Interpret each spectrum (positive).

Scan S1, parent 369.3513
{369.352, 999} precursor, {147.117, 751} C11H15+, {161.132, 679} C12H17+, {135.117, 488} C10H15+, {109.101, 406} C8H13+, {95.086, 389} C7H11+, {81.070, 341} C6H9+, {175.148, 283} C13H19+, {149.132, 260} C11H17+, {83.086, 234} C6H11+, {123.117, 231} C9H15+, {215.179, 203} C16H23+, {243.211, 188} C18H27+, {121.101, 173} C9H13+, {133.101, 168} C10H13+, {189.164, 165} C14H21+, {97.102, 164} C7H13+, {259.242, 148}, {203.179, 146} C15H23+, {71.086, 140} C5H11+, {111.117, 128} C8H15+, {107.086, 122} C8H11+
Best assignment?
[M+H-2H2O]+ of C27H48O2; a weak lead is 5-beta-cholestan-3-beta,6-beta-diol, CC(C)CCCC(C)C1CCC2C3CC(O)C4CC(O)CCC4(C)C3CCC12C or something close to it. Class: Steroids and steroid derivatives. Retention 3162 s.
Ranked candidates: Cholesterol, CC(C)CCCC(C)C1CCC2C3CC=C4CC(O)CCC4(C)C3CCC12C as [M+H-H2O]+ (30%) | 5-beta-cholestan-3-beta,6-beta-diol, CC(C)CCCC(C)C1CCC2C3CC(O)C4CC(O)CCC4(C)C3CCC12C as [M+H-2H2O]+ (5%) | not listed (65%)

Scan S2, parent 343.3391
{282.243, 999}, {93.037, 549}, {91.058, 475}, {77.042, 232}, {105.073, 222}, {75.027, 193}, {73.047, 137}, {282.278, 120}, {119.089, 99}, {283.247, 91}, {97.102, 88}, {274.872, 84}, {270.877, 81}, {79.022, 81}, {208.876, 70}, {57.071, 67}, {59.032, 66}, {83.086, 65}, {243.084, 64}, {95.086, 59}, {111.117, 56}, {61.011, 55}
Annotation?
Fragments with one fitting formula: 111.117 C8H15+, 97.102 C7H13+, 95.086 C7H11+, 83.086 C6H11+. Retention 3163 s.

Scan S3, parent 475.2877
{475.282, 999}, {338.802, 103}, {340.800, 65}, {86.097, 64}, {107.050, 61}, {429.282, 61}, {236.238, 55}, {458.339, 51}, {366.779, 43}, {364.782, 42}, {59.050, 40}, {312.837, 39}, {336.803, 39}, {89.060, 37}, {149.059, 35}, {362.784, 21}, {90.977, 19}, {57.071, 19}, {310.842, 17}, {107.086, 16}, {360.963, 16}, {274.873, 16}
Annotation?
Fragments with one fitting formula: 107.086 C8H11+, 107.050 C7H7O+, 89.060 C4H9O2+, 86.097 C5H12N+, 59.050 C3H7O+, 57.071 C4H9+. Possible markers: 89.060 (polyethylene glycol unit), 86.097 (leucine or isoleucine immonium). Retention 3162 s.

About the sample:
Organism or sample type: Bathymodiolus puteoserpentis
Mass spectrometer: Q Exactive
Preparation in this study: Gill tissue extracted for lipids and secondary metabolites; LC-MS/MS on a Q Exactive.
Material: gill tissue
Study: Bathymodiolus comp
Keywords: metabolomics
Repository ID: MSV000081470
